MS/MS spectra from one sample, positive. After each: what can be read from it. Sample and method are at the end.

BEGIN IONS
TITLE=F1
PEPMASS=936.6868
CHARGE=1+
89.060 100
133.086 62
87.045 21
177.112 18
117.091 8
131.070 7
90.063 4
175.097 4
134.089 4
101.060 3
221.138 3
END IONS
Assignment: Tentatively CCCCCCCCCCCCCCOCCOCCOCCOCCOCCOCCOCCOCCOCCOCCOCCOCCOCCOCCOCCOCCO or a related isomer (C46H94O17, [M+NH4]+). Likely class: Organooxygen compounds. Confidence 0.52. RT 340 s.
Structure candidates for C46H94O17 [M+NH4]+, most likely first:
- CCCCCCCCCCCCCCOCCOCCOCCOCCOCCOCCOCCOCCOCCOCCOCCOCCOCCOCCOCCOCCO (0.41)
- not listed (0.59)
Peak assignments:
- 87.045 C4H7O2+
- 89.060 C4H9O2+
- 117.091 C6H13O2+
- 131.070 C6H11O3+

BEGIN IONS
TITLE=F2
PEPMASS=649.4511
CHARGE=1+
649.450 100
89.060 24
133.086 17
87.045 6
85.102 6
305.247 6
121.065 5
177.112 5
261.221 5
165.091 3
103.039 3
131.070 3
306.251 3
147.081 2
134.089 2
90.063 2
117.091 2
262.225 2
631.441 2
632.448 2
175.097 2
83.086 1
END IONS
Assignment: Tentatively CCCCCCCCCCCCOCCOCCOCCOCCOCCOCCOCCOCCOCCOCCO or a related isomer (C32H66O11, [M+Na]+). Another ion of the same compound would help confirm this. Confidence 0.55. RT 328 s.
Peak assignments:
- 83.086 C6H11+
- 85.102 C6H13+
- 87.045 C4H7O2+
- 89.060 C4H9O2+
- 103.039 C4H7O3+
- 117.091 C6H13O2+
- 121.065 C8H9O+
- 131.070 C6H11O3+
- 147.081 C10H11O+
- 165.091 C10H13O2+
- 175.097 C8H15O4+
- 261.221 C18H29O+
- 305.247 C20H33O2+
- 631.441 C32H64NaO10+ loss of H2O
- 649.450 C32H66NaO11+ (precursor)

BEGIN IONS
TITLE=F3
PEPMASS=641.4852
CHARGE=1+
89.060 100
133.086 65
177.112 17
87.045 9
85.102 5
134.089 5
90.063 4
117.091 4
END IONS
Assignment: Ion formula probably C33H69O11+. A better scan would help confirm this. Confidence 0.85. RT 335 s.
Peak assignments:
- 85.102 C6H13+
- 87.045 C4H7O2+
- 89.060 C4H9O2+
- 117.091 C6H13O2+

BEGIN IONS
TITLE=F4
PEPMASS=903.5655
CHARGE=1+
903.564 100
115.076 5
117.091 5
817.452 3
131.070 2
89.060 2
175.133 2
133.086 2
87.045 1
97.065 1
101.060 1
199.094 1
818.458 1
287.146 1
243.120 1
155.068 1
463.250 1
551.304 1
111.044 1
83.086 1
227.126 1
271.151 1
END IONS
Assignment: Tentatively CCCCCCCCCc1ccc(OCCOCCOCCOCCOCCOCCOCCOCCOCCOCCOCCOCCOCCOCCOCCO)cc1 or a related isomer (C45H84O16, [M+Na]+). Another ion of the same compound would help confirm this. Confidence 0.51. RT 323 s.
Peak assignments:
- 83.086 C6H11+
- 87.045 C4H7O2+
- 89.060 C4H9O2+
- 97.065 C6H9O+
- 101.060 C5H9O2+
- 111.044 C6H7O2+
- 115.076 C6H11O2+
- 117.091 C6H13O2+
- 131.070 C6H11O3+
- 155.068 C6H12NaO3+
- 175.133 C9H19O3+
- 199.094 C8H16NaO4+
- 227.126 C10H20NaO4+
- 243.120 C10H20NaO5+
- 287.146 C12H24NaO6+
- 463.250 C20H40NaO10+
- 551.304 C24H48NaO12+
- 903.564 C45H84NaO16+ (precursor)

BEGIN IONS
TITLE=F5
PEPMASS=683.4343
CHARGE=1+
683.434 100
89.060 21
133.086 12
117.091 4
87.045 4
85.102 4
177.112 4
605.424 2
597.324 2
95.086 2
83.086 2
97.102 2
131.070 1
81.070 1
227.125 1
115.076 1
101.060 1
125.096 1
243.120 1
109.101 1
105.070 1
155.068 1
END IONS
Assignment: Tentatively CCCCCCCCCc1ccc(OCCOCCOCCOCCOCCOCCOCCOCCOCCOCCO)cc1 or a related isomer (C35H64O11, [M+Na]+). Another ion of the same compound would help confirm this. Confidence 0.51. RT 330 s.
Peak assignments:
- 81.070 C6H9+
- 83.086 C6H11+
- 85.102 C6H13+
- 87.045 C4H7O2+
- 89.060 C4H9O2+
- 95.086 C7H11+
- 97.102 C7H13+
- 101.060 C5H9O2+
- 105.070 C8H9+
- 109.101 C8H13+
- 115.076 C6H11O2+
- 117.091 C6H13O2+
- 125.096 C8H13O+
- 131.070 C6H11O3+
- 155.068 C6H12NaO3+
- 227.125 C10H20NaO4+
- 243.120 C10H20NaO5+
- 597.324 C29H50NaO11+ loss of C6H14
- 683.434 C35H64NaO11+ (precursor)

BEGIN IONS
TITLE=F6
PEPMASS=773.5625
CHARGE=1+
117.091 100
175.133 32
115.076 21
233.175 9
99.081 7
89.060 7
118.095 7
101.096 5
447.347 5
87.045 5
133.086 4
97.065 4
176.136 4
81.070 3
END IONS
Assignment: Tentatively CC(O)COC(C)COC(C)COC(C)COC(C)COC(C)COC(C)COC(C)COC(C)COC(C)COC(C)COC(C)COC(C)CO (C39H80O14, [M+H]+). Confidence 0.64. RT 308 s.
Structure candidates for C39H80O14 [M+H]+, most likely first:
- CC(O)COC(C)COC(C)COC(C)COC(C)COC(C)COC(C)COC(C)COC(C)COC(C)COC(C)COC(C)COC(C)CO (0.64)
- not listed (0.36)
Peak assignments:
- 87.045 C4H7O2+
- 89.060 C4H9O2+
- 99.081 C6H11O+
- 101.096 C6H13O+
- 115.076 C6H11O2+
- 117.091 C6H13O2+
- 175.133 C9H19O3+
- 233.175 C12H25O4+

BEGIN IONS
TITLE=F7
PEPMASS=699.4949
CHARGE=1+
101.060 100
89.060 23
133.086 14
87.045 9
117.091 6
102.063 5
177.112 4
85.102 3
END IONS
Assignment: Ion formula probably C39H72O8P+. This spectrum alone may not be enough to confirm it. Confidence 0.57. RT 315 s.
Structure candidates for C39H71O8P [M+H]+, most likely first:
- CCC=CCC=CCC=CCCCCCCCC(=O)OC(COC(=O)CCCCCCCCCCCCCCC)COP(=O)(O)OCC (0.30)
- not listed (0.70)
Peak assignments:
- 87.045 C4H7O2+
- 101.060 C5H9O2+
- 117.091 C6H13O2+

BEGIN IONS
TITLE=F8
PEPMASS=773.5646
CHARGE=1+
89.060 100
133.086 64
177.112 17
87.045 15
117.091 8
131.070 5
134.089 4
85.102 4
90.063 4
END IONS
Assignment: Fragments with one fitting formula: 131.070 C6H11O3+, 117.091 C6H13O2+, 89.060 C4H9O2+, 87.045 C4H7O2+. No formula scored well. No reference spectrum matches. RT 334 s.

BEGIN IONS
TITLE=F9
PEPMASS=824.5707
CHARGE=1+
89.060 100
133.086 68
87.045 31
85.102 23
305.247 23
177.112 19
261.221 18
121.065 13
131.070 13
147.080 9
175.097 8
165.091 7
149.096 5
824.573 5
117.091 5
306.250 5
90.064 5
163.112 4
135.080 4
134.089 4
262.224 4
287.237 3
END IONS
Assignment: Ion C42H82NO14+, likely [M+NH4]+ of C42H78O14; structure open. Confidence 0.88. RT 328 s.
Structure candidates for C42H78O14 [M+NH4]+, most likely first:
- CCCCCCCCCCc1ccc(OCCOCCOCCOCCOCCOCCOCCOCCOCCOCCOCCOCCOCCO)cc1 (in silico) (0.13)
- not listed (0.87)
Peak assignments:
- 85.102 C6H13+
- 87.045 C4H7O2+
- 89.060 C4H9O2+
- 117.091 C6H13O2+
- 121.065 C8H9O+
- 131.070 C6H11O3+
- 135.080 C9H11O+
- 147.080 C10H11O+
- 149.096 C10H13O+
- 163.112 C11H15O+
- 165.091 C10H13O2+
- 175.097 C8H15O4+
- 261.221 C18H29O+
- 305.247 C20H33O2+
- 824.573 C42H82NO14+ (precursor)

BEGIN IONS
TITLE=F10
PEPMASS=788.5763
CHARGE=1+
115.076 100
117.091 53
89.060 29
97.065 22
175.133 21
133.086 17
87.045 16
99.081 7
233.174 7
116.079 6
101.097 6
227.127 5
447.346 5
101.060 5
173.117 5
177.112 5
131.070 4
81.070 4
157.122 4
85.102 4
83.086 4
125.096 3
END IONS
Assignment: Ion formula probably C39H82NO14+. Confidence 0.65. RT 313 s.
Structure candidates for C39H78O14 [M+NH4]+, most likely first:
- CC(O)COC(C)COC(C)COC(C)COC(C)COC(C)COC(C)COC(C)COC(C)COC(C)COC(C)COC(C)COCC1CO1 (in silico) (0.16)
- not listed (0.84)
Peak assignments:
- 81.070 C6H9+
- 87.045 C4H7O2+
- 89.060 C4H9O2+
- 97.065 C6H9O+
- 99.081 C6H11O+
- 101.060 C5H9O2+
- 101.097 C6H13O+
- 115.076 C6H11O2+
- 117.091 C6H13O2+
- 131.070 C6H11O3+
- 173.117 C9H17O3+
- 175.133 C9H19O3+
- 227.127 C12H19O4+
- 233.174 C12H25O4+

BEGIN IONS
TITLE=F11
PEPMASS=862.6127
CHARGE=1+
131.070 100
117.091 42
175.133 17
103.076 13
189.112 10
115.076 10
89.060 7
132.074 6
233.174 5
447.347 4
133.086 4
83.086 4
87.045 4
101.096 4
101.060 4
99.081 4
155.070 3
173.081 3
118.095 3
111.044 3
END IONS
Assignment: Ion formula probably C42H88NO16+. Confidence 0.57. RT 314 s.
Structure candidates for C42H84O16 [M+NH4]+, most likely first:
- CC(O)COC(C)COC(C)COC(C)COC(C)COC(C)COC(C)COC(C)COC(C)COC(C)COC(C)COC(C)COC(C)COC(C)C(=O)O (in silico) (0.08)
- CC(O)COC(C)COC(C)COC(C)COC(C)COC(C)COC(C)COC(C)COC(C)COC(C)COC(C)COC(C)COC(C)COCCC(=O)O (0.05)
- not listed (0.87)
Peak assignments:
- 83.086 C6H11+
- 87.045 C4H7O2+
- 89.060 C4H9O2+
- 103.076 C5H11O2+
- 115.076 C6H11O2+
- 117.091 C6H13O2+
- 131.070 C6H11O3+
- 175.133 C9H19O3+
- 189.112 C9H17O4+
- 233.174 C12H25O4+
- 447.347 C28H47O4+

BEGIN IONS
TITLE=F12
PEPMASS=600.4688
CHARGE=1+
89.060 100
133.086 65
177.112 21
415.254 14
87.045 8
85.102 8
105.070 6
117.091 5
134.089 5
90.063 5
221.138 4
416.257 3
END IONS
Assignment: Likely Polidocanol, CCCCCCCCCCCCOCCOCCOCCOCCOCCOCCOCCOCCOCCO or a close isomer (C30H62O10, [M+NH4]+). Confidence 0.85. RT 329 s.
Structure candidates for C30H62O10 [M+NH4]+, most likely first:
- Polidocanol, CCCCCCCCCCCCOCCOCCOCCOCCOCCOCCOCCOCCOCCO (0.85)
- not listed (0.15)
Peak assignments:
- 85.102 C6H13+
- 87.045 C4H7O2+
- 89.060 C4H9O2+
- 105.070 C8H9+
- 117.091 C6H13O2+
- 415.254 C18H39O10+

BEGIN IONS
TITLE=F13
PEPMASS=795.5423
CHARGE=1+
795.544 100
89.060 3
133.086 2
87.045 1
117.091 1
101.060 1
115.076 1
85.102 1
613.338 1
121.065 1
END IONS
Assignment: Ion C39H80NaO14+, likely [M+Na]+ of C39H80O14; structure open. Another ion of the same compound would help confirm this. Confidence 0.71. RT 333 s.
Peak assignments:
- 85.102 C6H13+
- 87.045 C4H7O2+
- 89.060 C4H9O2+
- 101.060 C5H9O2+
- 115.076 C6H11O2+
- 117.091 C6H13O2+
- 121.065 C8H9O+
- 795.544 C39H80NaO14+ (precursor)

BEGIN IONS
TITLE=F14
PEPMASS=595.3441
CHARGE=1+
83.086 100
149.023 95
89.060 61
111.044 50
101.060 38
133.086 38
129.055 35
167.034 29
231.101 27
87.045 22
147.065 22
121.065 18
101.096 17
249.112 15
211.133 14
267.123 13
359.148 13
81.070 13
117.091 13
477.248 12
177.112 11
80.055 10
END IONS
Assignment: Fragments with one fitting formula: 147.065 C6H11O4+, 129.055 C6H9O3+, 121.065 C8H9O+, 117.091 C6H13O2+, 111.044 C6H7O2+, 101.096 C6H13O+, 101.060 C5H9O2+, 89.060 C4H9O2+, 87.045 C4H7O2+, 83.086 C6H11+, 81.070 C6H9+. Tentative formulas, best first: C30H52NaO10+, score 0.26. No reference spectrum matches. RT 316 s.

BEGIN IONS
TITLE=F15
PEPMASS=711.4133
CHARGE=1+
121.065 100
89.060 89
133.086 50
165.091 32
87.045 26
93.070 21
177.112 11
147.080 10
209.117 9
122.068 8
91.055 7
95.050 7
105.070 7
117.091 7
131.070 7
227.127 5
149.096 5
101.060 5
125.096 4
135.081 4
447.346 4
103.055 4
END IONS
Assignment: Tentatively OCCOCCOCCOCCOCCOCCOCCOCCOCCOCCOCCOCCOCCOCCOc1ccccc1 (C34H62O15, [M+H]+). Confidence 0.62. RT 324 s.
Structure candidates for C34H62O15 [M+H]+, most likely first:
- OCCOCCOCCOCCOCCOCCOCCOCCOCCOCCOCCOCCOCCOCCOc1ccccc1 (0.62)
- not listed (0.38)
Peak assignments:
- 87.045 C4H7O2+
- 89.060 C4H9O2+
- 91.055 C7H7+
- 93.070 C7H9+
- 95.050 C6H7O+
- 101.060 C5H9O2+
- 105.070 C8H9+
- 117.091 C6H13O2+
- 121.065 C8H9O+
- 125.096 C8H13O+
- 131.070 C6H11O3+
- 135.081 C9H11O+
- 147.080 C10H11O+
- 149.096 C10H13O+
- 165.091 C10H13O2+
- 209.117 C12H17O3+

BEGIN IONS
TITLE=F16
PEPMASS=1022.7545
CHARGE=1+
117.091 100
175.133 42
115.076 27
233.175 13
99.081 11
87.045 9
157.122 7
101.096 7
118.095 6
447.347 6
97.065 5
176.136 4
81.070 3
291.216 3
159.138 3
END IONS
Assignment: Tentatively CC(O)COC(C)COC(C)COC(C)COC(C)COC(C)COC(C)COC(C)COC(C)COC(C)COC(C)COC(C)COC(C)COC(C)COC(C)COC(C)COC(C)CO (C51H104O18, [M+NH4]+). Confidence 0.60. RT 333 s.
Structure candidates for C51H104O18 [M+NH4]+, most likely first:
- CC(O)COC(C)COC(C)COC(C)COC(C)COC(C)COC(C)COC(C)COC(C)COC(C)COC(C)COC(C)COC(C)COC(C)COC(C)COC(C)COC(C)CO (0.60)
- not listed (0.40)
Peak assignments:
- 87.045 C4H7O2+
- 97.065 C6H9O+
- 99.081 C6H11O+
- 101.096 C6H13O+
- 115.076 C6H11O2+
- 117.091 C6H13O2+
- 157.122 C9H17O2+
- 175.133 C9H19O3+
- 233.175 C12H25O4+
- 447.347 C28H47O4+

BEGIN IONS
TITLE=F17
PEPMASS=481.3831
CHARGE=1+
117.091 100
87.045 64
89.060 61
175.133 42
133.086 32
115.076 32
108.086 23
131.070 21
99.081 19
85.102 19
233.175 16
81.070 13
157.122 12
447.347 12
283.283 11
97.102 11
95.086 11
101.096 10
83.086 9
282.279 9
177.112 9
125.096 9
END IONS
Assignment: Fragments with one fitting formula: 157.122 C9H17O2+, 131.070 C6H11O3+, 125.096 C8H13O+, 117.091 C6H13O2+, 115.076 C6H11O2+, 101.096 C6H13O+, 99.081 C6H11O+, 97.102 C7H13+, 95.086 C7H11+, 89.060 C4H9O2+, 87.045 C4H7O2+, 85.102 C6H13+, 83.086 C6H11+, 81.070 C6H9+. Tentative formulas, best first: C24H53N2O7+, score 0.12. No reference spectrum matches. RT 326 s.

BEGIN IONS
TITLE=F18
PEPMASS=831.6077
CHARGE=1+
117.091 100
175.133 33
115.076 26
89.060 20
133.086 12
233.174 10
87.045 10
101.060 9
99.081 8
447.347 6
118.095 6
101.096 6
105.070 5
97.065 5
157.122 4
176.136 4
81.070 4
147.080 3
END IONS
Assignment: Fragments with one fitting formula: 117.091 C6H13O2+, 115.076 C6H11O2+, 105.070 C8H9+, 101.096 C6H13O+, 101.060 C5H9O2+, 99.081 C6H11O+, 89.060 C4H9O2+, 87.045 C4H7O2+. No formula scored well. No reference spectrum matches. RT 316 s.

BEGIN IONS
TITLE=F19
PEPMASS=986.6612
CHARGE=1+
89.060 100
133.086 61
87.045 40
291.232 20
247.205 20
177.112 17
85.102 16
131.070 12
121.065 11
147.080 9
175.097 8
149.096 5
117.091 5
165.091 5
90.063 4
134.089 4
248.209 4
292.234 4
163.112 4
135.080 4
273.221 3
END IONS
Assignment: Tentatively CCCCCCCCCc1ccc(OCCOCCOCCOCCOCCOCCOCCOCCOCCOCCOCCOCCOCCOCCOCCOCCOCCO)cc1 (C49H92O18, [M+NH4]+). Confidence 0.60. RT 320 s.
Structure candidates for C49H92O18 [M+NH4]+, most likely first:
- CCCCCCCCCc1ccc(OCCOCCOCCOCCOCCOCCOCCOCCOCCOCCOCCOCCOCCOCCOCCOCCOCCO)cc1 (0.60)
- not listed (0.40)
Peak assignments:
- 85.102 C6H13+
- 87.045 C4H7O2+
- 89.060 C4H9O2+
- 117.091 C6H13O2+
- 121.065 C8H9O+
- 131.070 C6H11O3+
- 147.080 C10H11O+
- 149.096 C10H13O+
- 165.091 C10H13O2+
- 175.097 C8H15O4+
- 247.205 C17H27O+
- 291.232 C19H31O2+

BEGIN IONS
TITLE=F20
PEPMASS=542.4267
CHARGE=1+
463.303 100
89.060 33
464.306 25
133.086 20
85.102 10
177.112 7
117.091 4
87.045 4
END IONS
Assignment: Ion C27H60NO9+, likely [M+NH4]+ of C27H56O9; structure open. Much of the strong signal is not assigned to this ion. RT 318 s.

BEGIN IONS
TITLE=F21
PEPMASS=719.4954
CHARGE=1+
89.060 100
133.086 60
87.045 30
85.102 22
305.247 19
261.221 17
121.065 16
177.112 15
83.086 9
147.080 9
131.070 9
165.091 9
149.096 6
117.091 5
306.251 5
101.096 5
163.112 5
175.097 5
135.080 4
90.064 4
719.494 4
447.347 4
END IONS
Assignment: Ion C38H71O12+, likely [M+H]+ of C38H70O12; structure open. Confidence 0.83. RT 330 s.
Structure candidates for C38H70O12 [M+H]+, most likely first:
- CCCCCCCCCCc1ccc(OCCOCCOCCOCCOCCOCCOCCOCCOCCOCCOCCO)cc1 (in silico) (0.14)
- not listed (0.86)
Peak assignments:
- 83.086 C6H11+
- 85.102 C6H13+
- 87.045 C4H7O2+
- 89.060 C4H9O2+
- 101.096 C6H13O+
- 117.091 C6H13O2+
- 121.065 C8H9O+
- 131.070 C6H11O3+
- 135.080 C9H11O+
- 147.080 C10H11O+
- 149.096 C10H13O+
- 163.112 C11H15O+
- 165.091 C10H13O2+
- 175.097 C8H15O4+
- 261.221 C18H29O+
- 305.247 C20H33O2+
- 719.494 C38H71O12+ (precursor)

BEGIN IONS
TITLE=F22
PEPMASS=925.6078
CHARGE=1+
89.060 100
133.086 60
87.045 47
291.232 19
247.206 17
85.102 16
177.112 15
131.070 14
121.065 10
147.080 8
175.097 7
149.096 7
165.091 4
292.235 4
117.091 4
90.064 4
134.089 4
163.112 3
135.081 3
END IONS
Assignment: Tentatively CCCCCCCCCc1ccc(OCCOCCOCCOCCOCCOCCOCCOCCOCCOCCOCCOCCOCCOCCOCCOCCO)cc1 (C47H88O17, [M+H]+). Confidence 0.57. RT 322 s.
Structure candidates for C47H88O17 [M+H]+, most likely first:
- CCCCCCCCCc1ccc(OCCOCCOCCOCCOCCOCCOCCOCCOCCOCCOCCOCCOCCOCCOCCOCCO)cc1 (0.57)
- not listed (0.43)
Peak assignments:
- 85.102 C6H13+
- 87.045 C4H7O2+
- 89.060 C4H9O2+
- 121.065 C8H9O+
- 131.070 C6H11O3+
- 147.080 C10H11O+
- 149.096 C10H13O+
- 165.091 C10H13O2+
- 175.097 C8H15O4+
- 247.206 C17H27O+
- 291.232 C19H31O2+

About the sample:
Organism: Homo sapiens
MS platform: Q Exactive
Preparation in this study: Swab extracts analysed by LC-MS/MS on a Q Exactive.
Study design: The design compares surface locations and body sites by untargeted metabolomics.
Area: left
Material: skin swab
Title: MS Human habitat Group 3
